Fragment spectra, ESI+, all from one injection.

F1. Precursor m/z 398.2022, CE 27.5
- intense (> 50 %): 133.050 [C5H9O4+] / 115.039 [C5H7O3+] / 85.029 [C4H5O2+] / 97.029 [C5H5O2+] / 69.034 [C4H5O+] / 87.045 [C4H7O2+]
- moderate (15–50 %): 145.050 [C6H9O4+] / 69.071 [C5H9+] / 163.060 [C6H11O5+] / 57.034 [C3H5O+] / 73.029 [C3H5O2+] / 111.081 [C7H11O+] / 127.039 [C6H7O3+]
- faint (≤ 15 %): 295.101 / 85.065 [C5H9O+] / 259.081 / 150.076 [C5H12NO4+] / 61.029 [C2H5O2+] / 93.071 [C7H9+] / 59.050 [C3H7O+] / 81.034 [C5H5O+] / 81.071 [C6H9+]
Result: Tentatively 3-Methyl-3-butenyl apiosyl-(1->6)-glucoside, C=C(C)CCOC1OC(COC2OCC(O)(CO)C2O)C(O)C(O)C1O or a related isomer (C16H28O10, [M+NH4]+).
Possible structures for C16H28O10 [M+NH4]+ (probability): 10% 3-Methyl-3-butenyl apiosyl-(1->6)-glucoside, C=C(C)CCOC1OC(COC2OCC(O)(CO)C2O)C(O)C(O)C1O; 90% none of these

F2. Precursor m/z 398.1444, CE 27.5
- intense (> 50 %): 398.145 [precursor] / 85.029 [C4H5O2+] / 176.071 [C10H10NO2+] / 366.119 [C17H20NO8+ (CH4O lost)]
- moderate (15–50 %): 144.045 [C9H6NO+] / 204.066 [C11H10NO3+] / 306.097 [C15H16NO6+ (C3H8O3 lost)] / 334.092 [C16H16NO7+ (C2H8O2 lost)] / 172.039 [C10H6NO2+]
- faint (≤ 15 %): 236.092 [C12H14NO4+] / 131.049 [C9H7O+] / 57.034 [C3H5O+] / 117.058 / 116.050 [C8H6N+] / 163.076 [C10H11O2+] / 103.055 [C8H7+] / 131.034 [C5H7O4+] / 81.070 [C6H9+] / 69.034 / 92.050 / 113.023 / 165.055
Result: Best ion formula, uncertain: C18H24NO9+.

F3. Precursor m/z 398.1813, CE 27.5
- intense (> 50 %): 121.065 [C8H9O+]
- faint (≤ 15 %): 93.071 [C7H9+] / 103.055 [C8H7+] / 91.055 / 165.055 / 95.050
Result: C19H28NO8+; most likely C19H24O8 as [M+NH4]+. No structure assigned.

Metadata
Source given for the study: Osmanthus fragrans
Instrument: Q Exactive
Project: Reference metabolome of Osmanthus fragrans, several tissues, redundant spectra removed
